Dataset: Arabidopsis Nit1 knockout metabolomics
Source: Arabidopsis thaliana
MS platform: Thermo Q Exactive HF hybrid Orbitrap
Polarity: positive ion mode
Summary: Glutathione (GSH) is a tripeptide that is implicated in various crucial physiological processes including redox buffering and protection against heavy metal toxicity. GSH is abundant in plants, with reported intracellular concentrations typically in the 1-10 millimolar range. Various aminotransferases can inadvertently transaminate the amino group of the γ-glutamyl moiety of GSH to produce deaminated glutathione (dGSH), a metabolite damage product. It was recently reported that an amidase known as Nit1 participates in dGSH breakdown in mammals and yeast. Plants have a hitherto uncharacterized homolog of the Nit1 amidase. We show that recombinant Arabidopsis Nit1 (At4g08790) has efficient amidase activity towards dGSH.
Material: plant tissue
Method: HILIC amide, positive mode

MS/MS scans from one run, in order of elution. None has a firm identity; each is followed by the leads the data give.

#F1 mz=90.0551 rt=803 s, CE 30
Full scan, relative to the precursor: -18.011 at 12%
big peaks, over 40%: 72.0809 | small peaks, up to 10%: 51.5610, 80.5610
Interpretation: The ion is C3H8NO2+. This scan alone may not settle the call. Some main peaks are unassigned, so the spectrum may be mixed.

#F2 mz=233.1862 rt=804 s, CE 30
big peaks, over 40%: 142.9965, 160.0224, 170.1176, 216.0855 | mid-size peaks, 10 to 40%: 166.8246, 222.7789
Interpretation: Ion formula probably C11H25N2O3+. Some main peaks are unassigned, so the spectrum may be mixed. The spectrum may be mixed.

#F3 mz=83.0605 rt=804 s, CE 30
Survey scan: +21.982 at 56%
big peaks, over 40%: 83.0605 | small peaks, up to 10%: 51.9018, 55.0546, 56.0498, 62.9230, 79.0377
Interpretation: Ion C4H7N2+, likely [M+H]+ of C4H6N2; structure open.

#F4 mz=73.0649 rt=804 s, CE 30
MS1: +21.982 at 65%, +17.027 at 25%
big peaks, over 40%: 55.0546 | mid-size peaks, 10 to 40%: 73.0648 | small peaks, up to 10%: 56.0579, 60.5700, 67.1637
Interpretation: Ion C4H9O+, likely [M+H]+ of C4H8O; structure open. Confidence 0.94.
Assigned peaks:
  73.0648 = C4H9O+ precursor
  55.0546 = C4H7+ (loss of H2O)
Possible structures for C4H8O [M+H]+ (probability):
  Tetrahydrofuran, C1CCOC1: 0.34
  Butanone, CCC(C)=O: 0.08
  2-methylpropanal, CC(C)C=O: 0.06
  Cyclobutanol, OC1CCC1: 0.03
  something else: 0.49

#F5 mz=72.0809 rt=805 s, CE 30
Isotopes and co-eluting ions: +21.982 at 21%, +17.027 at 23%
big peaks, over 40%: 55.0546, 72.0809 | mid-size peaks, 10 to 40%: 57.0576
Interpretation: The ion is C4H10N+. Possibly formed in the source. Confidence 1.00.
Assigned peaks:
  72.0809 = C4H10N+ precursor
  55.0546 = C4H7+ (loss of NH3)

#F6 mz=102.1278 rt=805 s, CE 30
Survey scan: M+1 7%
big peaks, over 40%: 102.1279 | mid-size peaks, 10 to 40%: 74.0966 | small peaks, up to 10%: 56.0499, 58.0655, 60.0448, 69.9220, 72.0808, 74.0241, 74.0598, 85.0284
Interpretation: Tentatively Triethylamine, CCN(CC)CC (C6H15N, [M+H]+). Confidence 0.69.
Assigned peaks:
  102.1279 = C6H16N+ precursor
  74.0966 = C4H12N+ (loss of C2H4)
  72.0808 = C4H10N+ (loss of C2H6)
  58.0655 = C3H8N+ (loss of C3H8)
Possible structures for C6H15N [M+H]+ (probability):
  Triethylamine, CCN(CC)CC: 0.69
  hexylamine, CCCCCCN: 0.05
  something else: 0.26

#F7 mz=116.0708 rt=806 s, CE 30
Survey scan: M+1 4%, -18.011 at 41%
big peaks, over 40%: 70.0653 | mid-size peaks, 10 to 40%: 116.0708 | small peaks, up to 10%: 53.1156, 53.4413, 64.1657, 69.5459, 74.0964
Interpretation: The ion is C5H10NO2+. Likely class: Carboxylic acids and derivatives. Possibly formed in the source. Confidence 1.00.
Assigned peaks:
  116.0708 = C5H10NO2+ precursor
  70.0653 = C4H8N+ (loss of CH2O2)

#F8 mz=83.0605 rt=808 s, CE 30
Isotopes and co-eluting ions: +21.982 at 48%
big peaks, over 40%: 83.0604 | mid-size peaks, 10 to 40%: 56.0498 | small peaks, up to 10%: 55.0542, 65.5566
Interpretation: Ion C4H7N2+, likely [M+H]+ of C4H6N2; structure open. This scan alone may not settle the call. Confidence 0.82.
Assigned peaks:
  83.0604 = C4H7N2+ precursor
  56.0498 = C3H6N+ (loss of HCN)
Possible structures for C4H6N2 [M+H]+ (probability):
  Fomepizole, Cc1cn[nH]c1: 0.31
  1-Methylimidazole, Cn1ccnc1: 0.03
  something else: 0.66

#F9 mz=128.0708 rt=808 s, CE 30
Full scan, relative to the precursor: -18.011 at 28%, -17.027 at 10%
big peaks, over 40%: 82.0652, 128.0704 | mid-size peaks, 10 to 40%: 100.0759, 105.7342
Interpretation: The ion is C6H10NO2+. This scan alone may not settle the call. Confidence 0.96.
Assigned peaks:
  128.0704 = C6H10NO2+ precursor
  100.0759 = C5H10NO+ (loss of CO)
  82.0652 = C5H8N+ (loss of CH2O2)

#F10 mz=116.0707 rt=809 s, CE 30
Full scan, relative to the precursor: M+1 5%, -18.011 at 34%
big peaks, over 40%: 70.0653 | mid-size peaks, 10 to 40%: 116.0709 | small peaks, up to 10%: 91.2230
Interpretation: Ion C5H10NO2+, likely [M+H]+ of C5H9NO2; structure open. Likely class: Carboxylic acids and derivatives. This scan alone may not settle the call. Confidence 0.73.
Assigned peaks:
  116.0709 = C5H10NO2+ precursor
  70.0653 = C4H8N+ (loss of CH2O2)
Possible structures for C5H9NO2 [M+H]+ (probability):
  Proline, O=C(O)C1CCCN1: 0.32
  something else: 0.68

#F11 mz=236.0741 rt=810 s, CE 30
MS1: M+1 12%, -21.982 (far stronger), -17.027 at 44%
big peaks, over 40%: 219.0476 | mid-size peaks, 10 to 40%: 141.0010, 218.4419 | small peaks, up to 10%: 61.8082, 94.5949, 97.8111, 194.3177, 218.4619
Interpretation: C12H10O2S, seen as [M+NH4]+; assigned to Diphenylsulfone, O=S(=O)(c1ccccc1)c1ccccc1. Likely class: Benzene and substituted derivatives. Confidence 0.95.
Assigned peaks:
  219.0476 = C12H11O2S+ (loss of NH3)
  141.0010 = C6H5O2S+ (loss of C6H9N)
Possible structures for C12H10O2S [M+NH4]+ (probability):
  Diphenylsulfone, O=S(=O)(c1ccccc1)c1ccccc1: 0.95
  something else: 0.05

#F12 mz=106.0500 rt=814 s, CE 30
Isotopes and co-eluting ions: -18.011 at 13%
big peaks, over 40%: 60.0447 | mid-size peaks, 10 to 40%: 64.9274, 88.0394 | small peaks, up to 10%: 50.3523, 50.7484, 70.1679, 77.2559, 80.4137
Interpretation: Tentatively SERINE, NC(CO)C(=O)O (C3H7NO3, [M+H]+). Likely class: Carboxylic acids and derivatives. Confidence 0.62.
Assigned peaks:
  88.0394 = C3H6NO2+ (loss of H2O)
  60.0447 = C2H6NO+ (loss of CH2O2)
Possible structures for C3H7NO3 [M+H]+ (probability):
  SERINE, NC(CO)C(=O)O: 0.62
  something else: 0.38

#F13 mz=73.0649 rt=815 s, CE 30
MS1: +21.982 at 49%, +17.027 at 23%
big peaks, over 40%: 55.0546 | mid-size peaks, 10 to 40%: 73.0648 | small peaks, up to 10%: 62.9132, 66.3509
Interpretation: The ion is C4H9O+. Confidence 1.00.
Assigned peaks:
  73.0648 = C4H9O+ precursor
  55.0546 = C4H7+ (loss of H2O)
Possible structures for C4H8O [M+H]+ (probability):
  2-methylpropanal, CC(C)C=O: 0.14
  Butanone, CCC(C)=O: 0.08
  Butanal, CCCC=O: 0.04
  something else: 0.74

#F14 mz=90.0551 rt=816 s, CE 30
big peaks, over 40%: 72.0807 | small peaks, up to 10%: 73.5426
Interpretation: Ion formula probably C3H8NO2+. This scan alone may not settle the call. Some main peaks are unassigned, so the spectrum may be mixed.

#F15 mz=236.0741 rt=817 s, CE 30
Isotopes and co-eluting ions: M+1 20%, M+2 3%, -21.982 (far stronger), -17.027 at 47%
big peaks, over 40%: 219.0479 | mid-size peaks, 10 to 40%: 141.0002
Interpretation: C12H10O2S, seen as [M+NH4]+; assigned to Diphenylsulfone, O=S(=O)(c1ccccc1)c1ccccc1. Likely class: Benzene and substituted derivatives. Confidence 0.95.
Assigned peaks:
  219.0479 = C12H11O2S+ (loss of NH3)
  141.0002 = C6H5O2S+ (loss of C6H9N)
Possible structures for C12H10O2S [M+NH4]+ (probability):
  Diphenylsulfone, O=S(=O)(c1ccccc1)c1ccccc1: 0.95
  something else: 0.05

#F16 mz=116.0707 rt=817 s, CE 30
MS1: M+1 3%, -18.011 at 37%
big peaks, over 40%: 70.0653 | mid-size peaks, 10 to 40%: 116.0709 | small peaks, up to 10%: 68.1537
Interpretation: Ion C5H10NO2+, likely [M+H]+ of C5H9NO2; structure open. Likely class: Carboxylic acids and derivatives. This scan alone may not settle the call. Confidence 0.73.
Assigned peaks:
  116.0709 = C5H10NO2+ precursor
  70.0653 = C4H8N+ (loss of CH2O2)
Possible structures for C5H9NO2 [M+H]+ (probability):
  Proline, O=C(O)C1CCCN1: 0.32
  something else: 0.68
